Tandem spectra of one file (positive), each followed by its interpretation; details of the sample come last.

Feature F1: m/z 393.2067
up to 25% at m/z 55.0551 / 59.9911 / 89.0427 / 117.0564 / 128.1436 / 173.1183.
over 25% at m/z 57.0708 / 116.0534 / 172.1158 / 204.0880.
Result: Ion C18H37N2OS3+, likely [M+H]+ of C18H36N2OS3; structure open. Confidence 0.89. Observed at 2568 s.
Ranked candidates for C18H36N2OS3 [M+H]+: CCCCN(CCCC)C(=O)SSC(=S)N(CCCC)CCCC (in silico) (0.16) | CCCCN(CCCC)C(=S)S(=O)C(=S)N(CCCC)CCCC (in silico) (0.03) | other (0.81)

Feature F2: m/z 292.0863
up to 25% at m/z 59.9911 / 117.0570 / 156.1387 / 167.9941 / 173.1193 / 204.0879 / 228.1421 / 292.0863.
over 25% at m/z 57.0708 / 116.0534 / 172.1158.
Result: Precursor loses C6H8O6 to 116.0534. Small ions: 57.0708 C4H9+. Formula candidates: C11H18NO6S+ (83% of fragment height). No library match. Observed at 2569 s.

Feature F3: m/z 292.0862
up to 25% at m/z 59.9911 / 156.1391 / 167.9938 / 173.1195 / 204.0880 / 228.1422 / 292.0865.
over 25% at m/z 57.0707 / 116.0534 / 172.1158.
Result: Precursor loses C6H8O6 to 116.0534. Small ions: 57.0707 C4H9+. Formula candidates: C11H18NO6S+ (81% of fragment height). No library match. Observed at 2570 s.

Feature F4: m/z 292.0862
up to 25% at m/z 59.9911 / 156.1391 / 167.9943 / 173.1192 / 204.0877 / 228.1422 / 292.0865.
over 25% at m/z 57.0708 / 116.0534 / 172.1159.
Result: Precursor loses C6H8O6 to 116.0534. Small ions: 57.0708 C4H9+. Formula: undetermined. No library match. Observed at 2571 s.

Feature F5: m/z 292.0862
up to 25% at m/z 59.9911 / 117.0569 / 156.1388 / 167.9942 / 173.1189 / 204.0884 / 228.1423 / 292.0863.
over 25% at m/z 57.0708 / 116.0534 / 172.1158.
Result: Precursor loses C6H8O6 to 116.0534. Small ions: 57.0708 C4H9+. Formula candidates: C11H18NO6S+ (84% of fragment height). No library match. Observed at 2571 s.

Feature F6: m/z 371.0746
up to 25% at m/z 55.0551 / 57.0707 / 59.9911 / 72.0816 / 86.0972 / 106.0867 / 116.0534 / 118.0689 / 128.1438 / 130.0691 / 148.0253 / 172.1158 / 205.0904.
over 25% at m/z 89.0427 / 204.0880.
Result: Small ions: 128.1438 C8H18N+, 86.0972 C5H12N+, 57.0707 C4H9+, 55.0551 C4H7+. Formula: undetermined. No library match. Observed at 2572 s.

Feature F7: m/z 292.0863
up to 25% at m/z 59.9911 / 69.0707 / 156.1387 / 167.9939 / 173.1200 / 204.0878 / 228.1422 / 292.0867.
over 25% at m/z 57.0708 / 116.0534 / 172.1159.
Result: Precursor loses C6H8O6 to 116.0534. Small ions: 57.0708 C4H9+. Formula candidates: C11H18NO6S+ (83% of fragment height). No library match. Observed at 2573 s.

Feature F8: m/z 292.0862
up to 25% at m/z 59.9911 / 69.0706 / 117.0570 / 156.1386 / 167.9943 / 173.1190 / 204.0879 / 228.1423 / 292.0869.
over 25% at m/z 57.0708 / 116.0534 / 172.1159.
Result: Precursor loses C6H8O6 to 116.0534. Small ions: 57.0708 C4H9+. Formula candidates: C11H18NO6S+ (84% of fragment height). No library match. Observed at 2573 s.

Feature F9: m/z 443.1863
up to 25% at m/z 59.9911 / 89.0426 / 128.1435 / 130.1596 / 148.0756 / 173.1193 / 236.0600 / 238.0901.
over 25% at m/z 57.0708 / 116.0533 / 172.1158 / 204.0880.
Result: Small ions: 130.1596 C8H20N+, 57.0708 C4H9+. Formula: undetermined. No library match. Observed at 2574 s.

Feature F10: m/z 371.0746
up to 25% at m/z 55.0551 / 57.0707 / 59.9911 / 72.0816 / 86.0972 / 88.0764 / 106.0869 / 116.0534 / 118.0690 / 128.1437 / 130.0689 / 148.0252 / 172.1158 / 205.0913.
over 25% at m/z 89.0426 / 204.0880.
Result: Small ions: 128.1437 C8H18N+, 86.0972 C5H12N+, 72.0816 C4H10N+, 57.0707 C4H9+, 55.0551 C4H7+. Formula: undetermined. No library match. Observed at 2574 s.

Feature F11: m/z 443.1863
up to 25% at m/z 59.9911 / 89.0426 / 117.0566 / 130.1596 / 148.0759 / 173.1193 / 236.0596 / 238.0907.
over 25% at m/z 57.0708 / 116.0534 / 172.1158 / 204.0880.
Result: Small ions: 130.1596 C8H20N+, 57.0708 C4H9+. Formula: undetermined. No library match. Observed at 2574 s.

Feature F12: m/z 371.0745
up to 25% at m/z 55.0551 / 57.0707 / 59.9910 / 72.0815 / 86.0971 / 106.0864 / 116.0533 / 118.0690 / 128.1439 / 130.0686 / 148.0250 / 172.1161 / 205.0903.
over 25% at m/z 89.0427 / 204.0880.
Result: Small ions: 128.1439 C8H18N+, 57.0707 C4H9+, 55.0551 C4H7+. Formula: undetermined. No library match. Observed at 2574 s.

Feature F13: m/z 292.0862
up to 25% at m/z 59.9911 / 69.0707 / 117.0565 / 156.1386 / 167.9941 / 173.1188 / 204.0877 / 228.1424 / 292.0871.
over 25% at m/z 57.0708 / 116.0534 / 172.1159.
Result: Precursor loses C6H8O6 to 116.0534. Small ions: 57.0708 C4H9+. Formula candidates: C11H18NO6S+ (81% of fragment height). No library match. Observed at 2575 s.

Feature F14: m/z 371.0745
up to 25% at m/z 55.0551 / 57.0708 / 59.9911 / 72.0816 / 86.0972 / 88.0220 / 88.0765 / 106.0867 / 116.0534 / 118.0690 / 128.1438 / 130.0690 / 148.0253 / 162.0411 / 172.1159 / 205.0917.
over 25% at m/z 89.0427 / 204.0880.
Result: Small ions: 128.1438 C8H18N+, 86.0972 C5H12N+, 57.0708 C4H9+, 55.0551 C4H7+. Formula: undetermined. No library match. Observed at 2575 s.

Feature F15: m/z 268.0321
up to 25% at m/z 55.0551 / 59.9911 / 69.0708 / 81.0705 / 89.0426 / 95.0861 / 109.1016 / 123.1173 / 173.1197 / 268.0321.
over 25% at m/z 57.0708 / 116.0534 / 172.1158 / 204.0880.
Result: Small ions: 57.0708 C4H9+. Formula: undetermined. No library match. Observed at 2576 s.

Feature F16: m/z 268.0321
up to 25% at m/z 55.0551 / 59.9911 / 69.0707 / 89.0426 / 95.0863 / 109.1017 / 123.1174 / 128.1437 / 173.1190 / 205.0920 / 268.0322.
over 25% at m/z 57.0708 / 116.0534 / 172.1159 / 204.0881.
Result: Small ions: 57.0708 C4H9+. Formula: undetermined. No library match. Observed at 2577 s.

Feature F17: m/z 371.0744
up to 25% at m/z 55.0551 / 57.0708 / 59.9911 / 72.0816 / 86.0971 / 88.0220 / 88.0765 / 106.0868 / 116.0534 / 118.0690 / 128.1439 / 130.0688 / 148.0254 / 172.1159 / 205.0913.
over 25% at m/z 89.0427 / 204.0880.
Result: Small ions: 128.1439 C8H18N+, 106.0868 C4H12NO2+, 86.0971 C5H12N+, 72.0816 C4H10N+, 57.0708 C4H9+, 55.0551 C4H7+. Formula: undetermined. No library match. Observed at 2577 s.

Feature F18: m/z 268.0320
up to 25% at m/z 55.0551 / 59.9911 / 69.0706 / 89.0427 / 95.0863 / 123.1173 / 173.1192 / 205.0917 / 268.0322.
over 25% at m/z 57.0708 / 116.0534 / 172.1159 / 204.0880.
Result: Small ions: 57.0708 C4H9+. Formula: undetermined. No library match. Observed at 2578 s.

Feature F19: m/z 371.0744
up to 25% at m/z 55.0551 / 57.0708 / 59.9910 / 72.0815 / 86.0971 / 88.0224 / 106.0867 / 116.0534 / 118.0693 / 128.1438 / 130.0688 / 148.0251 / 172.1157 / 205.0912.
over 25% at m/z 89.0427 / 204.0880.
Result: Small ions: 128.1438 C8H18N+, 86.0971 C5H12N+, 57.0708 C4H9+, 55.0551 C4H7+. Formula: undetermined. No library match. Observed at 2578 s.

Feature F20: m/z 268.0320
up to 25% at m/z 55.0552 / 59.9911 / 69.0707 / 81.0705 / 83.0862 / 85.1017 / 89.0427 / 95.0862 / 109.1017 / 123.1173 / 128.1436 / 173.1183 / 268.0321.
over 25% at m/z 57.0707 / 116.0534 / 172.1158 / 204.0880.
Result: Small ions: 57.0707 C4H9+, 55.0552 C4H7+. Formula: undetermined. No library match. Observed at 2579 s.

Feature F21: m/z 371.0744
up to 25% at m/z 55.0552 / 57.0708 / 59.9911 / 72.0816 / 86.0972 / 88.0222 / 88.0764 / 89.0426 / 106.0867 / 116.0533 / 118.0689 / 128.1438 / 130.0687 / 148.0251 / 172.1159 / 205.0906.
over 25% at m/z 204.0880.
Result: Small ions: 128.1438 C8H18N+, 106.0867 C4H12NO2+, 86.0972 C5H12N+, 57.0708 C4H9+, 55.0552 C4H7+. Formula: undetermined. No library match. Observed at 2579 s.

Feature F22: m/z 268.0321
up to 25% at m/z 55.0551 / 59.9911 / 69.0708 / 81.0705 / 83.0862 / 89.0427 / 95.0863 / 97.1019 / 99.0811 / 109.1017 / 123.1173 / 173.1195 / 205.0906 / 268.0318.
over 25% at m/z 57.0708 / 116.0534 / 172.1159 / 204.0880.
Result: Small ions: 57.0708 C4H9+. Formula: undetermined. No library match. Observed at 2580 s.

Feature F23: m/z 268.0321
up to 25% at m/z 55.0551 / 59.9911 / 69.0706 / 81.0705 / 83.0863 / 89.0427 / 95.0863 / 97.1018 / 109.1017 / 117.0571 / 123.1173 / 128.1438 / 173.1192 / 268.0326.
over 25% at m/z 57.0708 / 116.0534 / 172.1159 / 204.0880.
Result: Small ions: 57.0708 C4H9+. Formula: undetermined. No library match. Observed at 2581 s.

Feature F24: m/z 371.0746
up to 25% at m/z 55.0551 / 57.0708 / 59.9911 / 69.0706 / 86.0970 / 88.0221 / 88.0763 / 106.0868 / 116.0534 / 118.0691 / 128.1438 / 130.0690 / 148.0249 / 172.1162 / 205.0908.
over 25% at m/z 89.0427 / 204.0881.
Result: Small ions: 128.1438 C8H18N+, 106.0868 C4H12NO2+, 88.0763 C4H10NO+, 57.0708 C4H9+, 55.0551 C4H7+. Formula: undetermined. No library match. Observed at 2582 s.

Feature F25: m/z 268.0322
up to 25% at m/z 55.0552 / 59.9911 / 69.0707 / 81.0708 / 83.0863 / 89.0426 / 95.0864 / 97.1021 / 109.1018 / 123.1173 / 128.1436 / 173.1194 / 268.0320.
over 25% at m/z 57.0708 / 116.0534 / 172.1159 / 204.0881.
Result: Small ions: 57.0708 C4H9+. Formula: undetermined. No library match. Observed at 2582 s.

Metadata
Source given for the study: environmental samples
Method: hydroxyl derivatization
Study: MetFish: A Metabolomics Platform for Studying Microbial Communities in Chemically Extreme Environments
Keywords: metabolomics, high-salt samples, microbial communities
